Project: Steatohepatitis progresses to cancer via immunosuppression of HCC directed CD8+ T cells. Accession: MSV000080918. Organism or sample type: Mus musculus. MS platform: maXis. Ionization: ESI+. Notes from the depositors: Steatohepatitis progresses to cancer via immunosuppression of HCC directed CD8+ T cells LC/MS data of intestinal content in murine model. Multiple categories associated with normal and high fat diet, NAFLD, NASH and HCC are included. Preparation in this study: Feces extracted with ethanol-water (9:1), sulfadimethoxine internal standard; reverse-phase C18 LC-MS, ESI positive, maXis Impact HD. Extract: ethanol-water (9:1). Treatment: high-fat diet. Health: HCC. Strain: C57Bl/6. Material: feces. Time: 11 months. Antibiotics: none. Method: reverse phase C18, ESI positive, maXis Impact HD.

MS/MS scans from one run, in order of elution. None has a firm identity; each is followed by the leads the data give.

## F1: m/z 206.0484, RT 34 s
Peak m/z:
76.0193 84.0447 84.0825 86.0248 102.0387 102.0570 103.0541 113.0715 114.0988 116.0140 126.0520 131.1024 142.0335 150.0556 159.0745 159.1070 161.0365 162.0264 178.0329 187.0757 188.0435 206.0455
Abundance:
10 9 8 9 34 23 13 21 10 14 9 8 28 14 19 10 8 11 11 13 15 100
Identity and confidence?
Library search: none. Formula: undetermined. Precursor loses CH2O2 + H2O to 142.0335. By mass alone: 103.0541 C8H7+, 84.0447 C4H6NO+. Commonly read as 84.0447 (glutamate or glutamine fragment), though other structures fit.

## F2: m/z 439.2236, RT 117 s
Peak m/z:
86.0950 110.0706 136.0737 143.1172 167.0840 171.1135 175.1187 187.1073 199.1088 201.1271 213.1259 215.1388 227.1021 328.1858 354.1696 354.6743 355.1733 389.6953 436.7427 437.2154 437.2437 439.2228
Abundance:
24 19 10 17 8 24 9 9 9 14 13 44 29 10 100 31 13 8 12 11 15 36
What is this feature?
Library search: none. Formula: undetermined. By mass alone: 110.0706 C5H8N3+. Commonly read as 110.0706 (histidine immonium), though other structures fit.

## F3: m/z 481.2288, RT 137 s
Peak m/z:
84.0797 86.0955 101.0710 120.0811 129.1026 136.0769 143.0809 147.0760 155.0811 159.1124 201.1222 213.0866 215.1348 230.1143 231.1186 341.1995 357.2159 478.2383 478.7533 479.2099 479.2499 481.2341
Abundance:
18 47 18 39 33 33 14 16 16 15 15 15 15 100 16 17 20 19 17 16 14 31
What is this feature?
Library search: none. Formula: undetermined. By mass alone: 159.1124 C7H15N2O2+, 155.0811 C7H11N2O2+, 147.0760 C5H11N2O3+, 143.0809 C6H11N2O2+, 129.1026 C6H13N2O+, 120.0811 C8H10N+, 101.0710 C4H9N2O+. Commonly read as 120.0811 (phenylalanine immonium), though other structures fit.

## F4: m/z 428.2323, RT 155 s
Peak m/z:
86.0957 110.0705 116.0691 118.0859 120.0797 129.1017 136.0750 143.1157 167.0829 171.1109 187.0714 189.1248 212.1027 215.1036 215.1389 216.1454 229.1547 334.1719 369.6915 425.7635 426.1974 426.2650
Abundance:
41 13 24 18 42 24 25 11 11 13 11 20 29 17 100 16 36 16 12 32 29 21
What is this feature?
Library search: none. Formula: undetermined. By mass alone: 118.0859 C5H12NO2+, 110.0705 C5H8N3+, 86.0957 C5H12N+. Commonly read as 86.0957 (leucine or isoleucine immonium), though other structures fit.

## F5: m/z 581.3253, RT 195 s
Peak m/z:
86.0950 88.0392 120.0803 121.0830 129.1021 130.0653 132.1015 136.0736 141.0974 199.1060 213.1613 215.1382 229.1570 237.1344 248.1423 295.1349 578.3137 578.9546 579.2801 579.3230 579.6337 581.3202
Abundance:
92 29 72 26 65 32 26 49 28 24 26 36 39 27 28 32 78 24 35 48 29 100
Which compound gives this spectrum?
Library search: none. Formula: undetermined. By mass alone: 132.1015 C6H14NO2+, 130.0653 C9H8N+, 129.1021 C6H13N2O+, 120.0803 C8H10N+, 88.0392 C3H6NO2+. Commonly read as 130.0653 (indole methylene), 120.0803 (phenylalanine immonium), though other structures fit.

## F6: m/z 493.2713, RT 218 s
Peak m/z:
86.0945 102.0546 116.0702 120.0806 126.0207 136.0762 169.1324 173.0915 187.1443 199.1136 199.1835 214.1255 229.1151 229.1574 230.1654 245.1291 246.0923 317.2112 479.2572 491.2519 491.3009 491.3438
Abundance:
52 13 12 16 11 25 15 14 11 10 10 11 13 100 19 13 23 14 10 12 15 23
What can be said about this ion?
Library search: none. Formula: undetermined. By mass alone: 173.0915 C7H13N2O3+, 120.0806 C8H10N+, 116.0702 C5H10NO2+, 102.0546 C4H8NO2+. Commonly read as 120.0806 (phenylalanine immonium), though other structures fit.

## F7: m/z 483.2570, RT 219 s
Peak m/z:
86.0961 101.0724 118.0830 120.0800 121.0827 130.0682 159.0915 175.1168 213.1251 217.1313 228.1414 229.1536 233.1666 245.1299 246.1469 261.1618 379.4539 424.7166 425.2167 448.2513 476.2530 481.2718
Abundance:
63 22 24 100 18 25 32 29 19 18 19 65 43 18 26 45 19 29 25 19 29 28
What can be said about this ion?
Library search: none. Formula: undetermined. By mass alone: 159.0915 C10H11N2+, 120.0800 C8H10N+, 86.0961 C5H12N+. Commonly read as 159.0915 (tryptophan immonium), 120.0800 (phenylalanine immonium), 86.0961 (leucine or isoleucine immonium), though other structures fit.

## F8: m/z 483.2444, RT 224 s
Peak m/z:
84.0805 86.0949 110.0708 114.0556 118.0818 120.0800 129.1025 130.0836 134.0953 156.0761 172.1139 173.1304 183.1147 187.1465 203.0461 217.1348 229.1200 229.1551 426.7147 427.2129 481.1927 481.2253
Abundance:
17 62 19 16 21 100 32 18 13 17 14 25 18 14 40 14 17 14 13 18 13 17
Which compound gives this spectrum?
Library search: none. Formula: undetermined. By mass alone: 156.0761 C6H10N3O2+, 129.1025 C6H13N2O+, 120.0800 C8H10N+, 110.0708 C5H8N3+, 84.0805 C5H10N+. Commonly read as 120.0800 (phenylalanine immonium), 110.0708 (histidine immonium), 84.0805 (lysine or pipecolate immonium), though other structures fit.

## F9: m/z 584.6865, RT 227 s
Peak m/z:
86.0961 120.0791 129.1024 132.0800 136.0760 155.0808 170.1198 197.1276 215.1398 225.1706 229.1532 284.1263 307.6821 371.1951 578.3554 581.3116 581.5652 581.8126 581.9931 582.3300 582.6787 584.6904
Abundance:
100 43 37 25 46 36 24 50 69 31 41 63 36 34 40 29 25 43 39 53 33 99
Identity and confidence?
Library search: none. Formula: undetermined. By mass alone: 136.0760 C8H10NO+, 132.0800 C9H10N+, 129.1024 C6H13N2O+, 86.0961 C5H12N+. Commonly read as 136.0760 (tyrosine immonium), 86.0961 (leucine or isoleucine immonium), though other structures fit.

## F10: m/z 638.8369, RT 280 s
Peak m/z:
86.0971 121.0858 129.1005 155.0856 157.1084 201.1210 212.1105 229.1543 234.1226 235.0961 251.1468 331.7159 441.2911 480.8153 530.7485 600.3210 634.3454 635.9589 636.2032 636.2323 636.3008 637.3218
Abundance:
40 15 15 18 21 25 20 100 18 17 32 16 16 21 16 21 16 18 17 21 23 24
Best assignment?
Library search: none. Formula: undetermined. By mass alone: 157.1084 C6H13N4O+, 155.0856 C12H11+, 121.0858 C5H13O3+.

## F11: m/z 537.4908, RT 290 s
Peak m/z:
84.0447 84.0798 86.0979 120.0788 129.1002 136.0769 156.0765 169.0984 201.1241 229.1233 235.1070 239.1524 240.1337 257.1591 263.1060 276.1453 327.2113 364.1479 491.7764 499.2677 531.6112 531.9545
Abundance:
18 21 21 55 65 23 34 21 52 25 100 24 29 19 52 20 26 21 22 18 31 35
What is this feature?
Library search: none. Formula: undetermined. By mass alone: 156.0765 C6H10N3O2+, 84.0447 C4H6NO+. Commonly read as 84.0447 (glutamate or glutamine fragment), though other structures fit.

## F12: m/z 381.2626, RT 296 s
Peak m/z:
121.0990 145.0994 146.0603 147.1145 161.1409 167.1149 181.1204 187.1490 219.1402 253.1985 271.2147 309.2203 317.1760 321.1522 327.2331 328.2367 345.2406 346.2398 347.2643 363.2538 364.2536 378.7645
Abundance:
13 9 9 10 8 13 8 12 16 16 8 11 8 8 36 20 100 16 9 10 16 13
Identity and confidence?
Likely formula C22H36O5 ([M+H]+, ion C22H37O5+).

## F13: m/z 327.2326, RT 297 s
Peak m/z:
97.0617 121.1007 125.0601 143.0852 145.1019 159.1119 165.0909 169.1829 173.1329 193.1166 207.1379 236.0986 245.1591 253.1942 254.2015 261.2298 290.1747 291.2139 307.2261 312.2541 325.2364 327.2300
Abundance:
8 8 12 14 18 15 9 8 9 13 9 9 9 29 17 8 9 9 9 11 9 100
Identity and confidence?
Best ion formula, uncertain: C22H31O2+. Another ion of the same compound would help confirm this.

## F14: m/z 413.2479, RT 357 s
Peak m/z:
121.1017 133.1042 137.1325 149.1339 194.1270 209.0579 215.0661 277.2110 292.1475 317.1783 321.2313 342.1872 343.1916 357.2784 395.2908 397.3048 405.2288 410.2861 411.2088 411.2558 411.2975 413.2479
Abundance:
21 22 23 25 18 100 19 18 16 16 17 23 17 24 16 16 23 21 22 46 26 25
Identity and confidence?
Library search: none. Formula: undetermined. By mass alone: 137.1325 C10H17+, 121.1017 C9H13+.

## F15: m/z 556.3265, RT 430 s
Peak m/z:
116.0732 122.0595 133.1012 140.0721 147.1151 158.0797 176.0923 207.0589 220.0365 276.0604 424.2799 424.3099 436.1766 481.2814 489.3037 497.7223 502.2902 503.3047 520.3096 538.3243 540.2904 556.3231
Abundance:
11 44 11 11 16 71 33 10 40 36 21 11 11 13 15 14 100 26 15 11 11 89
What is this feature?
Best ion formula, uncertain: C32H46NO7+.
